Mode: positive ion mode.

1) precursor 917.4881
109.0314 ... 1
169.0508 ... 2 [C8H9O4+]
229.0723 ... 2 [C10H13O6+]
289.0894 ... 1 [C10H18NaO8+]
443.1271 ... 1
467.2355 ... 2
914.4827 ... 1
914.9767 ... 1
917.4874 ... 100 [C47H74NaO16+ precursor]
What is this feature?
Likely formula C47H74O16 ([M+Na]+, ion C47H74NaO16+). Another ion of the same compound would help confirm this. Elutes at 6.2 min.

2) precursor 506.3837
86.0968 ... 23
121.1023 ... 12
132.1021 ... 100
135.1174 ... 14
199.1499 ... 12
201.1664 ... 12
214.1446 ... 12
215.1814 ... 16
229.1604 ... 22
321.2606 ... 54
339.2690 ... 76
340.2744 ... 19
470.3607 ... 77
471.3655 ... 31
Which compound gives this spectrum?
[M+H]+ of C30H51NO5; probably leucinodeoxycholic acid, CC(C)CC(NC(=O)CCC(C)C1CCC2C3CCC4CC(O)CCC4(C)C3CC(O)C12C)C(=O)O or a near isomer. Elutes at 6.2 min.

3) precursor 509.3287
81.0717 ... 5
164.0756 ... 6
165.0908 ... 71 [C10H13O2+]
166.0936 ... 5
187.1120 ... 6 [C13H15O+]
205.1215 ... 26
245.0484 ... 100 [C10H13O5S+]
246.0480 ... 6
247.0496 ... 7
285.0788 ... 32 [C13H17O5S+]
286.0828 ... 6
287.0799 ... 8
489.2877 ... 5
Identity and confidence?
Likely formula C29H48O5S ([M+H]+, ion C29H49O5S+). Elutes at 6.5 min.
Structure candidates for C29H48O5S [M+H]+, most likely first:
Cc1c(C)c2c(c(C)c1OS(=O)(=O)O)CCC(C)(C=CCC(C)CCCC(C)CCCC(C)C)O2 (in silico) 0.10
other 0.90

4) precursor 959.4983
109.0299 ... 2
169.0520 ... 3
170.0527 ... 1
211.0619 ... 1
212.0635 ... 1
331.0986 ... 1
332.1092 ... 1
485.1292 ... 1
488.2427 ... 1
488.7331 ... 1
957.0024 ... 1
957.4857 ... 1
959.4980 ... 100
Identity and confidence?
The ion is C49H76NaO17+. Another ion of the same compound would help confirm this. Elutes at 6.6 min.

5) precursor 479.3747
86.0970 ... 9
104.1073 ... 14
109.1017 ... 10 [C8H13+]
123.1179 ... 8 [C9H15+]
125.0004 ... 15
139.0769 ... 8
165.0916 ... 100 [C10H13O2+]
166.0942 ... 8
181.0266 ... 8
184.0753 ... 16
203.1050 ... 9
205.1246 ... 23
231.1386 ... 16 [C15H19O2+]
425.3469 ... 13
Annotation?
Likely formula C29H50O5 ([M+H]+, ion C29H51O5+). Class: Prenol lipids. This scan alone may not settle the call. Elutes at 6.8 min.
Structure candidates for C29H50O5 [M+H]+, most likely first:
Cc1c(C)c2c(c(C)c1O)CCC(C)(CCCC(C)CCCC(C)(O)CCC(O)C(C)(C)O)O2 0.41
Cc1c(C)c2c(c(C)c1O)CCC(C)(CCCC(CO)CCCC(CO)CCCC(C)CO)O2 0.08
CCC(O)C(O)CCC(C)(O)CCCC(C)CCCC1(C)CCc2c(C)c(O)c(C)c(C)c2O1 0.06
other 0.45

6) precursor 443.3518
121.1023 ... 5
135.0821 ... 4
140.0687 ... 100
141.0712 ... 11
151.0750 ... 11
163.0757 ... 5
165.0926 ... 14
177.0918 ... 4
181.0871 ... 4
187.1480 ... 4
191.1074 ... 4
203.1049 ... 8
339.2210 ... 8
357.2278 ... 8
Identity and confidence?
The ion is C29H47O3+. This scan alone may not settle the call. Much of the strong signal is not assigned to this ion. Elutes at 7.2 min.

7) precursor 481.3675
95.0841 ... 12
109.1028 ... 13
149.1339 ... 13 [C11H17+]
163.1506 ... 15
165.0917 ... 100 [C10H13O2+]
166.0953 ... 13
177.0908 ... 13 [C11H13O2+]
201.1634 ... 12 [C15H21+]
203.1806 ... 13 [C15H23+]
221.1904 ... 11 [C15H25O+]
229.1967 ... 13 [C17H25+]
423.3604 ... 19 [C28H48NaO+ loss of C2H2O2]
443.3566 ... 15
481.3638 ... 60 [C30H50NaO3+ precursor]
What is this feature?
Tentative composition C30H50NaO3+. This scan alone may not settle the call. Elutes at 7.3 min.

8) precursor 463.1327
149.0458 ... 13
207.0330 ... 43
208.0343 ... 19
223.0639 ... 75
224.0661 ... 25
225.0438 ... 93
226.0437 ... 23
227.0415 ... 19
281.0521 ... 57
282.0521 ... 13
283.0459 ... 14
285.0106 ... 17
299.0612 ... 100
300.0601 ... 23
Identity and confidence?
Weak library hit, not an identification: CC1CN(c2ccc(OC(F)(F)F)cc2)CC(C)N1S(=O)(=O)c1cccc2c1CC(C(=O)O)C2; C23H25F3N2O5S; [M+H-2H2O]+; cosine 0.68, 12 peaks. Elutes at 7.8 min.

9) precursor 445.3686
83.0853 ... 5 [C6H11+]
111.1173 ... 5 [C8H15+]
149.0961 ... 14 [C10H13O+]
163.1119 ... 6 [C11H15O+]
165.0914 ... 100 [C10H13O2+]
166.0948 ... 18
175.1109 ... 6
177.0927 ... 6
184.8929 ... 7
189.1294 ... 8
191.1084 ... 13
203.1062 ... 15
205.1243 ... 18
443.3379 ... 6
What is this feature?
The ion is C29H49O3+. Class: Prenol lipids. This scan alone may not settle the call. Elutes at 8.3 min.
Structure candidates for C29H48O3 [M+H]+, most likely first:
Cc1c(C)c2c(c(C)c1O)CC(=O)C(C)(CCCC(C)CCCC(C)CCCC(C)C)O2 0.08
Cc1c(C)c2c(c(C)c1O)CCC(C)(CCCC(C)CCCC(C)CCCC1(C)CO1)O2 (in silico) 0.06
Cc1c(C)c2c(c(C)c1O)CCC(C)(CCCC(C)CCCC(C)CCC1OC1(C)C)O2 (in silico) 0.03
other 0.83

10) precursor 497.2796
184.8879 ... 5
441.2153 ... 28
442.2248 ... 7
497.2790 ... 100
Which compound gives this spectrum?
The ion is C28H43NaO4P+. Another ion of the same compound would help confirm this. Elutes at 8.3 min.

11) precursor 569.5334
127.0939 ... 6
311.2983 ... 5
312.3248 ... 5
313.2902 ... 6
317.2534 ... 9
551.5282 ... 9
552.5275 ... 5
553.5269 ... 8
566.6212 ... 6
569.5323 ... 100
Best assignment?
Tentative composition C39H69O2+. This scan alone may not settle the call. Elutes at 8.4 min.

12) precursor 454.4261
93.0697 ... 7 [C7H9+]
121.1019 ... 11 [C9H13+]
138.1281 ... 68 [C9H16N+]
139.1307 ... 9
166.1231 ... 68 [C10H16NO+]
167.1266 ... 7
184.1339 ... 46 [C10H18NO2+]
268.3007 ... 20 [C18H38N+ loss of C10H18O3]
270.3165 ... 100 [C18H40N+ loss of C10H16O3]
271.3189 ... 20
408.4213 ... 33 [C27H54NO+ loss of CH2O2]
409.4242 ... 9
436.4149 ... 20 [C28H54NO2+ loss of H2O]
437.4185 ... 8
Best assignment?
[M+H]+ of C28H55NO3; a weak lead is 10-(octadecylamino)-10-oxodecanoic acid, CCCCCCCCCCCCCCCCCCNC(=O)CCCCCCCCC(=O)O or something close to it. Class: Fatty Acyls. Elutes at 9.2 min.
Structure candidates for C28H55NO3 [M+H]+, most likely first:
10-(octadecylamino)-10-oxodecanoic acid, CCCCCCCCCCCCCCCCCCNC(=O)CCCCCCCCC(=O)O 0.69
other 0.31

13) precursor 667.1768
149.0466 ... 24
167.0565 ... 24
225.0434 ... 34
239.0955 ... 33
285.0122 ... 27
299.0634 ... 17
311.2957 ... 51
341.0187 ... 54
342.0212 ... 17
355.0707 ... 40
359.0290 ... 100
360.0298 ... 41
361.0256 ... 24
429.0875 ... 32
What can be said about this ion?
Reads as siloxane background ion. Elutes at 9.5 min.

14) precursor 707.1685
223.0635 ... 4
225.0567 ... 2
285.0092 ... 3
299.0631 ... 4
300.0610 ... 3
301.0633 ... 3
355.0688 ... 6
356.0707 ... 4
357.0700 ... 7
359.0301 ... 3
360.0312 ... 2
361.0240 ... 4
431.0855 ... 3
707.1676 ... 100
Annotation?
Reads as siloxane background ion. This scan alone may not settle the call. Elutes at 9.5 min.

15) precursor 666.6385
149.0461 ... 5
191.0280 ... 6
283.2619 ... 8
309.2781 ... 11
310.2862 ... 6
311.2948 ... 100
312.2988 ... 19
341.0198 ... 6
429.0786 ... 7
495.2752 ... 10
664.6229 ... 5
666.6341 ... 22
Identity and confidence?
Reads as siloxane background ion. This scan alone may not settle the call. Elutes at 9.7 min.

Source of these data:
Source: Acinonyx jubatus
MS platform: maXis
This injection: health: healthy; material: feces; time: day 4 of diet change
Data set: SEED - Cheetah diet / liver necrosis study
